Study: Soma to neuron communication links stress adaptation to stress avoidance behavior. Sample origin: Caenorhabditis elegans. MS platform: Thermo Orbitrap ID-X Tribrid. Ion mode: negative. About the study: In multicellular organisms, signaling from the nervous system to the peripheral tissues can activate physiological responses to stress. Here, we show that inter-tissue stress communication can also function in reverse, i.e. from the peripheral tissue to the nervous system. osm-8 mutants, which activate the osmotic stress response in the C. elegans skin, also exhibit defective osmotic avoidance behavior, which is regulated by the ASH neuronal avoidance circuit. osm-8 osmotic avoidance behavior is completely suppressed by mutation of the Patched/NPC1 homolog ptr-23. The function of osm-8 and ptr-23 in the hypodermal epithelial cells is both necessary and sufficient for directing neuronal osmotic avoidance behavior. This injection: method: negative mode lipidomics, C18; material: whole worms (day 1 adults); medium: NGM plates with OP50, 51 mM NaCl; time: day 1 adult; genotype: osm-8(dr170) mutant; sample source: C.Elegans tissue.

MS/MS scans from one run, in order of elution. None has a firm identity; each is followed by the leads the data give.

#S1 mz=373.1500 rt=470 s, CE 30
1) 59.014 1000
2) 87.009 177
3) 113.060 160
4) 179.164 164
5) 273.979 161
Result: Assigned ions: 113.060 C6H9O2-, 87.009 C3H3O3-, 59.014 C2H3O2-. Ion formula probably C17H25O9-. Confidence 0.90. The spectrum may be mixed.

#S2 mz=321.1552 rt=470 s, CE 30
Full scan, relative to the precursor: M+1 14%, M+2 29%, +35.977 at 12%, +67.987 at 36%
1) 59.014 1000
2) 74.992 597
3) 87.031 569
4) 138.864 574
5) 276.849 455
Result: Ion formula probably C14H25O8-. Some main peaks are unassigned, so the spectrum may be mixed.

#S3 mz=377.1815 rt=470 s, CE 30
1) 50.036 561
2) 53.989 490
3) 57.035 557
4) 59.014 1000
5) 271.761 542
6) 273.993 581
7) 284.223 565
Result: Ion formula probably C17H29O9-. A better scan would help confirm this. Some main peaks are unassigned, so the spectrum may be mixed. The spectrum may be mixed.

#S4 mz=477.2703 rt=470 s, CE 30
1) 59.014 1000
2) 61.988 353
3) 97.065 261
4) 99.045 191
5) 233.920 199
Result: Ion formula probably C23H41O10-. A better scan would help confirm this. Confidence 0.70. The spectrum may be mixed.

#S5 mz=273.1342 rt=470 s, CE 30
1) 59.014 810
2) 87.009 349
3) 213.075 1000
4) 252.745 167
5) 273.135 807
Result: Composition C13H21O6-; not identified further. The spectrum may be mixed.

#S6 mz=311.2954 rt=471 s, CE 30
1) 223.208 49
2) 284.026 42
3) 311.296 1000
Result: Composition C20H39O2-; not identified further. A better scan would help confirm this. The spectrum may be mixed.

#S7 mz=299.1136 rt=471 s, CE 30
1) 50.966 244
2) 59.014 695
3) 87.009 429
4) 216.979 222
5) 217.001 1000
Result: Composition C14H19O7-; not identified further. A better scan would help confirm this. The spectrum may be mixed.

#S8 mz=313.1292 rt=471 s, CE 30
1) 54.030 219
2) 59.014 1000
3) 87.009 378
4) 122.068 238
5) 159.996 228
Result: Ion formula probably C15H21O7-. A better scan would help confirm this. Confidence 0.84. The spectrum may be mixed.
